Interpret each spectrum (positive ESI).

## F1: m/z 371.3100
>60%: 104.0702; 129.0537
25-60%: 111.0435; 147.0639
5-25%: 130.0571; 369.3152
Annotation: Low-mass fragments fit 111.0435 C6H7O2+, 104.0702 C4H10NO2+. No formula scored well. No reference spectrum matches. Elutes at 975 s.

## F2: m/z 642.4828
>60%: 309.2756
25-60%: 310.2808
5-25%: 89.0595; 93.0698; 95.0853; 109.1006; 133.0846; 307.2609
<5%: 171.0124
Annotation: Low-mass fragments fit 95.0853 C7H11+, 93.0698 C7H9+, 89.0595 C4H9O2+. No formula scored well. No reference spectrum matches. Elutes at 971 s.

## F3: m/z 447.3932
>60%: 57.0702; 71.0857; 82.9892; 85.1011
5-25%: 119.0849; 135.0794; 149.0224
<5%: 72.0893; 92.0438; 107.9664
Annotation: Likely formula C26H55O3P ([M+H]+, ion C26H56O3P+). (p = 0.88). Elutes at 977 s.
Possible structures for C26H55O3P [M+H]+ (probability): 0.30 ditridecyl hydrogen phosphite, CCCCCCCCCCCCCOP(O)OCCCCCCCCCCCCC; 0.07 bis(11-methyldodecyl) hydrogen phosphite, CC(C)CCCCCCCCCCOP(O)OCCCCCCCCCCC(C)C; 0.04 octyl bis(3,5,5-trimethylhexyl) phosphite, CCCCCCCCOP(OCCC(C)CC(C)(C)C)OCCC(C)CC(C)(C)C; 0.04 decyl dioctyl phosphite, CCCCCCCCCCOP(OCCCCCCCC)OCCCCCCCC; 0.03 CC(C)CCCCCCCOP(OCCCCCC(C)C)OCCCCCC(C)C (in silico); 0.52 not listed

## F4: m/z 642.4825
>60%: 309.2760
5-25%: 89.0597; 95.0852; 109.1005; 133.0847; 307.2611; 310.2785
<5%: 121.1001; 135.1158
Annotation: Low-mass fragments fit 109.1005 C8H13+, 95.0852 C7H11+, 89.0597 C4H9O2+. Ranked ion formulas (unconfirmed): C43H64NO3+ (score 0.34, explains 74%). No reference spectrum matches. Elutes at 975 s.

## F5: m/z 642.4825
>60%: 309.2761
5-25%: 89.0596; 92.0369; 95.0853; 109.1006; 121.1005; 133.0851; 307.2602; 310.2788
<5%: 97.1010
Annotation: Low-mass fragments fit 133.0851 C6H13O3+, 95.0853 C7H11+, 89.0596 C4H9O2+. No formula scored well. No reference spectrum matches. Elutes at 974 s.

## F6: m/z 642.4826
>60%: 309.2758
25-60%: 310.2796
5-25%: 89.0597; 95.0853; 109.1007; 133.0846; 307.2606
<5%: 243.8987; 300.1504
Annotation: Low-mass fragments fit 109.1007 C8H13+, 95.0853 C7H11+, 89.0597 C4H9O2+. Ranked ion formulas (unconfirmed): C43H64NO3+ (score 0.36, explains 65%). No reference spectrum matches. Elutes at 967 s.

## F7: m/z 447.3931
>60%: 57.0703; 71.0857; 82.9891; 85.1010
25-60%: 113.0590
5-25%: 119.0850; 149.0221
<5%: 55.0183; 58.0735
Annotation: Likely formula C26H55O3P ([M+H]+, ion C26H56O3P+). (p = 0.87). Elutes at 966 s.
Possible structures for C26H55O3P [M+H]+ (probability): 0.30 ditridecyl hydrogen phosphite, CCCCCCCCCCCCCOP(O)OCCCCCCCCCCCCC; 0.07 bis(11-methyldodecyl) hydrogen phosphite, CC(C)CCCCCCCCCCOP(O)OCCCCCCCCCCC(C)C; 0.04 octyl bis(3,5,5-trimethylhexyl) phosphite, CCCCCCCCOP(OCCC(C)CC(C)(C)C)OCCC(C)CC(C)(C)C; 0.04 decyl dioctyl phosphite, CCCCCCCCCCOP(OCCCCCCCC)OCCCCCCCC; 0.03 CC(C)CCCCCCCOP(OCCCCCC(C)C)OCCCCCC(C)C (in silico); 0.52 not listed

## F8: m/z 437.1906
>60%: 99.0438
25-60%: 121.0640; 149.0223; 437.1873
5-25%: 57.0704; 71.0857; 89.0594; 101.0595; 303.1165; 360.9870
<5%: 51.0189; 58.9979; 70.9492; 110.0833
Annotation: Tentative composition C24H30NaO6+. (p = 0.76). Elutes at 971 s.

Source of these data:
Organism or sample type: Theonella swinhoei
MS platform: Q Exactive
This injection: strain: yellow chemotype
Title: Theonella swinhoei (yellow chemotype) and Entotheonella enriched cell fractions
